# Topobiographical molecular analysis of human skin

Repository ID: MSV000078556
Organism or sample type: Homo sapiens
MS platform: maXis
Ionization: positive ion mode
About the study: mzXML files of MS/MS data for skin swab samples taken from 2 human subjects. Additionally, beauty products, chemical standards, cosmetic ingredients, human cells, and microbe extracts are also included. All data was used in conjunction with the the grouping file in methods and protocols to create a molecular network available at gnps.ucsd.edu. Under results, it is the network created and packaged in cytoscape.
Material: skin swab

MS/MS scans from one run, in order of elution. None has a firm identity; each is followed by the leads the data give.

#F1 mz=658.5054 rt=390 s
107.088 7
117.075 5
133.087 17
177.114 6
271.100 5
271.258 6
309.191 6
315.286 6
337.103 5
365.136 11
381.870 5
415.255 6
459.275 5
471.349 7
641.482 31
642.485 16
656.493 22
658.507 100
Tentative composition C33H72NO11+. A better scan would help confirm this.

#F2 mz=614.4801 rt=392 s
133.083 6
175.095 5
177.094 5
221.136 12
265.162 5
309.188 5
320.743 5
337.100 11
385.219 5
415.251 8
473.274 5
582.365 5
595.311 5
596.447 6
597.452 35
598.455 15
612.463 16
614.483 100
Ion formula C31H68NO10+; adduct and structure open. A better scan would help confirm this.

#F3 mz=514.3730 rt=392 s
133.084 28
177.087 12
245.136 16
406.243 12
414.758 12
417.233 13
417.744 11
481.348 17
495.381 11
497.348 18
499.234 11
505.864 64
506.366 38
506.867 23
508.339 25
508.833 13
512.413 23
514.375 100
Tentative composition C28H52NO7+. Another ion of the same compound would help confirm this. Much of the strong signal is not assigned to this ion.

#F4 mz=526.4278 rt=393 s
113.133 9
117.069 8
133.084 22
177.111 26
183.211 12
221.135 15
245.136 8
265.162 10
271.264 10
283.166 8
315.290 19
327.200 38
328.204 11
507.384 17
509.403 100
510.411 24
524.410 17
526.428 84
C27H60NO8+; most likely C27H56O8 as [M+NH4]+. No structure assigned.
Assigned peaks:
526.428 = C27H60NO8+ (precursor)
509.403 = C27H57O8+
327.200 = C14H31O8+
271.264 = C17H35O2+
265.162 = C12H25O6+
245.136 = C12H21O5+
221.135 = C10H21O5+
183.211 = C13H27+
117.069 = C9H9+
113.133 = C8H17+
Possible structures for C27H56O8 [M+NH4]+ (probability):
CC(C)CCCCCCCCCCOCCOCCOCCOCCOCCOCCOCCO 0.15
CCCCCCCCCCCCCOCCOCCOCCOCCOCCOCCOCCO 0.13
not listed 0.72

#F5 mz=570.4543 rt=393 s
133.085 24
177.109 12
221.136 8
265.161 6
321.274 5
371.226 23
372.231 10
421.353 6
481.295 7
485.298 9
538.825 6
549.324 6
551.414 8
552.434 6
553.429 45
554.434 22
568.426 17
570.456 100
Tentative composition C29H64NO9+. A better scan would help confirm this.

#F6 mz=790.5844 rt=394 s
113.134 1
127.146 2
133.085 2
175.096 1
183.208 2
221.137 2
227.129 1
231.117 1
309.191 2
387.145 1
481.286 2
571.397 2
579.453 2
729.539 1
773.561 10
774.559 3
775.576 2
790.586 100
Tentative composition C39H84NO14+. A better scan would help confirm this.
Assigned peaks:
790.586 = C39H84NO14+ (precursor)
774.559 = C38H80NO14+
773.561 = C39H81O14+
729.539 = C37H77O13+
571.397 = C28H59O11+
309.191 = C14H29O7+
231.117 = C18H15+
221.137 = C10H21O5+
183.208 = C13H27+
175.096 = C8H15O4+
133.085 = C6H13O3+
127.146 = C9H19+

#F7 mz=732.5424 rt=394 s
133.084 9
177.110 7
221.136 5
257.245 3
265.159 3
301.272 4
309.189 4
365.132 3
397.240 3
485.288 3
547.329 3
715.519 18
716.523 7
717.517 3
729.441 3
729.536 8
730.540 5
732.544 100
[M+NH4]+ of C36H74O13; probably CCCCCCCCCCCCOCCOCCOCCOCCOCCOCCOCCOCCOCCOCCOCCOCCO or a near isomer.
Assigned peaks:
732.544 = C36H78NO13+ (precursor)
715.519 = C36H75O13+
547.329 = C24H51O13+
397.240 = C18H37O9+
309.189 = C14H29O7+
301.272 = C18H37O3+
265.159 = C19H21O+
257.245 = C16H33O2+
221.136 = C10H21O5+
177.110 = C8H17O4+
133.084 = C6H13O3+
Possible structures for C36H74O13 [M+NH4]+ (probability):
CCCCCCCCCCCCOCCOCCOCCOCCOCCOCCOCCOCCOCCOCCOCCOCCO 0.71
not listed 0.29

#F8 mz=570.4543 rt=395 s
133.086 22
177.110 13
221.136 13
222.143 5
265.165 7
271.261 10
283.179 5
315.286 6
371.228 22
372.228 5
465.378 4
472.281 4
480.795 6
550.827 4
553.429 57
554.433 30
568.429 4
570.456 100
C29H64NO9+; most likely C29H60O9 as [M+NH4]+. No structure assigned.
Assigned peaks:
570.456 = C29H64NO9+ (precursor)
553.429 = C29H61O9+
465.378 = C25H53O7+
371.228 = C16H35O9+
271.261 = C17H35O2+
265.165 = C12H25O6+
221.136 = C10H21O5+
177.110 = C8H17O4+
133.086 = C6H13O3+
Possible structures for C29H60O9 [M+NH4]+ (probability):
CCCCCCCCCCCCCOCCOCCOCCOCCOCCOCCOCCOCCO 0.24
not listed 0.76

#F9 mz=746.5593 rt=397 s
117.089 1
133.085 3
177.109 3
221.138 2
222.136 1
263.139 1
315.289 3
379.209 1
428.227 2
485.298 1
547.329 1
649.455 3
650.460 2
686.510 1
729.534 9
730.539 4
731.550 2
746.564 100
C37H80NO13+; most likely C37H76O13 as [M+NH4]+. No structure assigned. A better scan would help confirm this.
Assigned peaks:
746.564 = C37H80NO13+ (precursor)
729.534 = C37H77O13+
547.329 = C24H51O13+
379.209 = C21H31O6+
315.289 = C19H39O3+
263.139 = C19H19O+
221.138 = C10H21O5+
177.109 = C8H17O4+
133.085 = C6H13O3+
117.089 = C6H13O2+
Possible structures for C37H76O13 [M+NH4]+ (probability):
CCCCCCCCCCCCCOCCOCCOCCOCCOCCOCCOCCOCCOCCOCCOCCOCCO 0.27
not listed 0.73

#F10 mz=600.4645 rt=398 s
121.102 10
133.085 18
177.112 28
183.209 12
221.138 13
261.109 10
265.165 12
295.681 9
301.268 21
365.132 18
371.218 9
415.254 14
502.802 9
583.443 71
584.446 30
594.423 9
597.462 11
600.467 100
[M+NH4]+ of C30H62O10; a weak lead is Polidocanol, CCCCCCCCCCCCOCCOCCOCCOCCOCCOCCOCCOCCOCCO or something close to it.
Assigned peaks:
600.467 = C30H66NO10+ (precursor)
583.443 = C30H63O10+
415.254 = C18H39O10+
265.165 = C12H25O6+
221.138 = C10H21O5+
183.209 = C13H27+
177.112 = C8H17O4+
133.085 = C6H13O3+
121.102 = C9H13+
Possible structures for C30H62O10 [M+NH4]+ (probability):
Polidocanol, CCCCCCCCCCCCOCCOCCOCCOCCOCCOCCOCCOCCOCCO 0.61
not listed 0.39

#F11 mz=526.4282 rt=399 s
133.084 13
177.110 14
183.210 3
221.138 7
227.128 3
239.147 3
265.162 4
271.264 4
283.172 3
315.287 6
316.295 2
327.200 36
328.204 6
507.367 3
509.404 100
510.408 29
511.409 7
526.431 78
C27H60NO8+; most likely C27H56O8 as [M+NH4]+. No structure assigned.
Assigned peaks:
526.431 = C27H60NO8+ (precursor)
509.404 = C27H57O8+
327.200 = C14H31O8+
271.264 = C17H35O2+
265.162 = C12H25O6+
Possible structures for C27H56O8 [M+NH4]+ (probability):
CCCCCCCCCCCCCOCCOCCOCCOCCOCCOCCOCCO 0.23
CC(C)CCCCCCCCCCOCCOCCOCCOCCOCCOCCOCCO 0.16
not listed 0.61

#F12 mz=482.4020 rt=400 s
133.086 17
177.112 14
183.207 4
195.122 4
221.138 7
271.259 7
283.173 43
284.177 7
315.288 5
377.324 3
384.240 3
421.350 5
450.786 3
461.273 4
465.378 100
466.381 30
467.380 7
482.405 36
C25H56NO7+; most likely C25H52O7 as [M+NH4]+. No structure assigned.
Assigned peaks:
482.405 = C25H56NO7+ (precursor)
465.378 = C25H53O7+
421.350 = C23H49O6+
283.173 = C12H27O7+
195.122 = C8H19O5+
Possible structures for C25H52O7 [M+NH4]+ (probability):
CCCCCCCCCCCCCOCCOCCOCCOCCOCCOCCO 0.33
CC(C)CCCCCCCCCCOCCOCCOCCOCCOCCOCCO 0.15
not listed 0.52

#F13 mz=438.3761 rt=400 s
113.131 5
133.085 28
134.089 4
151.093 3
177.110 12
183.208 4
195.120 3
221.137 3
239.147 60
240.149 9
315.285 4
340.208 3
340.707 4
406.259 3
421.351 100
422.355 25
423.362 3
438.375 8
Tentative composition C23H52NO6+.
Assigned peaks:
438.375 = C23H52NO6+ (precursor)
421.351 = C23H49O6+
239.147 = C10H23O6+
183.208 = C13H27+
113.131 = C8H17+
Possible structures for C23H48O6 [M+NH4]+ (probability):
2-[2-[2-[2-(2-tridecoxyethoxy)ethoxy]ethoxy]ethoxy]ethanol, CCCCCCCCCCCCCOCCOCCOCCOCCOCCO 0.23
not listed 0.77

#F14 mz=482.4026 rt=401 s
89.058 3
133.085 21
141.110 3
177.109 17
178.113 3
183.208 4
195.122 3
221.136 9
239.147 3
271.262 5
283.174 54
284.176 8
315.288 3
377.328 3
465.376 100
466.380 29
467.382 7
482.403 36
C25H56NO7+; most likely C25H52O7 as [M+NH4]+. No structure assigned.
Assigned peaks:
482.403 = C25H56NO7+ (precursor)
465.376 = C25H53O7+
283.174 = C12H27O7+
Possible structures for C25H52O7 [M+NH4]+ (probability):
CCCCCCCCCCCCCOCCOCCOCCOCCOCCOCCO 0.33
CC(C)CCCCCCCCCCOCCOCCOCCOCCOCCOCCO 0.15
not listed 0.52

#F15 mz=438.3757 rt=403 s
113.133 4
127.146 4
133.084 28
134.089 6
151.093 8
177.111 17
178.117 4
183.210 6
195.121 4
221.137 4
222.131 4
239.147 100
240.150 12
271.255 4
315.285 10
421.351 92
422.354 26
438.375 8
Tentative composition C23H52NO6+.
Assigned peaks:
438.375 = C23H52NO6+ (precursor)
421.351 = C23H49O6+
239.147 = C10H23O6+
222.131 = C9H20NO5+
183.210 = C13H27+
127.146 = C9H19+
Possible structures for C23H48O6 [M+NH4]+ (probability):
2-[2-[2-[2-(2-tridecoxyethoxy)ethoxy]ethoxy]ethoxy]ethanol, CCCCCCCCCCCCCOCCOCCOCCOCCOCCO 0.22
not listed 0.78

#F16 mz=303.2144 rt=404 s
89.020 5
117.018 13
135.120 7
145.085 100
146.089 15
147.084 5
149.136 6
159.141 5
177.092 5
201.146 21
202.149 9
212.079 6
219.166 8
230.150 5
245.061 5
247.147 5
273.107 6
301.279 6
C16H31O5+; most likely C16H30O5 as [M+H]+. No structure assigned. A better scan would help confirm this.
Assigned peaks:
201.146 = C11H21O3+
145.085 = C7H13O3+
117.018 = C4H5O4+
Possible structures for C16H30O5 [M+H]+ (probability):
dibutyl 2-butoxybutanedioate, CCCCOC(=O)CC(OCCCC)C(=O)OCCCC 0.45
bis(2-methylpropyl) 2-(2-methylpropoxy)butanedioate, CC(C)COC(=O)CC(OCC(C)C)C(=O)OCC(C)C 0.13
not listed 0.42

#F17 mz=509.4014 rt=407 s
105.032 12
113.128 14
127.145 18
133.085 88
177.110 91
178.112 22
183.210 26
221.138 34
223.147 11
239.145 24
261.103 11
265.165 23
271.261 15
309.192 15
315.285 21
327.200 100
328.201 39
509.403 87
C27H57O8+; most likely C27H56O8 as [M+H]+. No structure assigned. A better scan would help confirm this.
Assigned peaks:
509.403 = C27H57O8+ (precursor)
327.200 = C14H31O8+
315.285 = C19H39O3+
309.192 = C14H29O7+
271.261 = C17H35O2+
265.165 = C12H25O6+
239.145 = C10H23O6+
223.147 = C17H19+
183.210 = C13H27+
105.032 = C7H5O+
Possible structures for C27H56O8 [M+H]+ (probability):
CCCCCCCCCCCCCOCCOCCOCCOCCOCCOCCOCCO 0.20
CC(C)CCCCCCCCCCOCCOCCOCCOCCOCCOCCOCCO 0.08
not listed 0.72

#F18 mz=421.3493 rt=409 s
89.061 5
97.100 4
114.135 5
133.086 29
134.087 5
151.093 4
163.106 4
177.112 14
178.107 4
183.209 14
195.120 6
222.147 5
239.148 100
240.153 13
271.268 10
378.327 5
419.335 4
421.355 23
C23H49O6+; most likely C23H48O6 as [M+H]+. No structure assigned.
Assigned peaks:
239.148 = C10H23O6+
195.120 = C8H19O5+
183.209 = C13H27+
97.100 = C7H13+
Possible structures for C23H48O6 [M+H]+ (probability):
2-[2-[2-[2-(2-tridecoxyethoxy)ethoxy]ethoxy]ethoxy]ethanol, CCCCCCCCCCCCCOCCOCCOCCOCCOCCO 0.21
CC(C)CCCCCCCCCCOCCOCCOCCOCCOCCO 0.06
not listed 0.73

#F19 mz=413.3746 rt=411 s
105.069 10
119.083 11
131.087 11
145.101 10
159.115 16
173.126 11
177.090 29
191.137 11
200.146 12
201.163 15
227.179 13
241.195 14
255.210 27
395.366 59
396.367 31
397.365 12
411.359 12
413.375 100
Tentative composition C29H49O+.

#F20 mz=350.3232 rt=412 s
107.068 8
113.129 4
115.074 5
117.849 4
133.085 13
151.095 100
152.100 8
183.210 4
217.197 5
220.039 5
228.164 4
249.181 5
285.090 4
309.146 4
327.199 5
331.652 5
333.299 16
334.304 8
C19H44NO4+; most likely C19H40O4 as [M+NH4]+. No structure assigned. A better scan would help confirm this.
Assigned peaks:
333.299 = C19H41O4+
183.210 = C13H27+
151.095 = C6H15O4+
115.074 = C6H11O2+
107.068 = C4H11O3+

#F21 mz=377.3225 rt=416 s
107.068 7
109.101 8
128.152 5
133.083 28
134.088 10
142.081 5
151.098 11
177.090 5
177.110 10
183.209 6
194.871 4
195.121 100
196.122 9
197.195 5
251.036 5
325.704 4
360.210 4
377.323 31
Tentative composition C21H45O5+.
Assigned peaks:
377.323 = C21H45O5+ (precursor)
195.121 = C8H19O5+
183.209 = C13H27+
109.101 = C8H13+
107.068 = C4H11O3+
Possible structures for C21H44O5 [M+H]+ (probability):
2-[2-[2-(2-tridecoxyethoxy)ethoxy]ethoxy]ethanol, CCCCCCCCCCCCCOCCOCCOCCOCCO 0.13
not listed 0.87

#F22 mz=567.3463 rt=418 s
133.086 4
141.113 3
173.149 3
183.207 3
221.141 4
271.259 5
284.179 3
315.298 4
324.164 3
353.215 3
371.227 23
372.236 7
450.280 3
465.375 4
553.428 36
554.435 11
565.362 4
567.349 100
Tentative composition C29H52NaO9+. Another ion of the same compound would help confirm this.

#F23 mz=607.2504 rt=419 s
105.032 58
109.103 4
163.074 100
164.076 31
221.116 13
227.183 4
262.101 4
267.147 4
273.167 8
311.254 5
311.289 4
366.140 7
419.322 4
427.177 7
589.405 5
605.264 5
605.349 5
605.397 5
Tentative composition C34H39O10+. Another ion of the same compound would help confirm this.
Assigned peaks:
427.177 = C24H27O7+
273.167 = C14H25O5+
221.116 = C13H17O3+
163.074 = C10H11O2+
105.032 = C7H5O+

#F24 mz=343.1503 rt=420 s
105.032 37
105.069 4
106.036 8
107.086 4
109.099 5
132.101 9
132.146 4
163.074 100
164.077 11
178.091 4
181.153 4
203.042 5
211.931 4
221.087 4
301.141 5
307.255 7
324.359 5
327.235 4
[M+H]+ of C20H22O5; a weak lead is Di(propylene glycol) dibenzoate, CC(COCC(C)OC(=O)c1ccccc1)OC(=O)c1ccccc1 or something close to it. A better scan would help confirm this.
Assigned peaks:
301.141 = C18H21O4+
163.074 = C10H11O2+
109.099 = C8H13+
105.032 = C7H5O+
Possible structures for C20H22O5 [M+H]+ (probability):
Di(propylene glycol) dibenzoate, CC(COCC(C)OC(=O)c1ccccc1)OC(=O)c1ccccc1 0.30
2-(2-benzoyloxypropoxy)propyl benzoate, CC(COC(=O)c1ccccc1)OCC(C)OC(=O)c1ccccc1 0.17
3-(3-benzoyloxypropoxy)propyl benzoate, O=C(OCCCOCCCOC(=O)c1ccccc1)c1ccccc1 0.10
3-(2-benzoyloxypropoxy)propyl benzoate, CC(COCCCOC(=O)c1ccccc1)OC(=O)c1ccccc1 0.03
not listed 0.40

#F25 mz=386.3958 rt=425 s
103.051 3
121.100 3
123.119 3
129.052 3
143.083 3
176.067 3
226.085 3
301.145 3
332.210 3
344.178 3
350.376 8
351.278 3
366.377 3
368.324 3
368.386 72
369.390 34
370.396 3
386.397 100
Tentative composition C24H52NO2+. A better scan would help confirm this.
Assigned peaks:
386.397 = C24H52NO2+ (precursor)
368.386 = C24H50NO+
350.376 = C24H48N+
121.100 = C9H13+
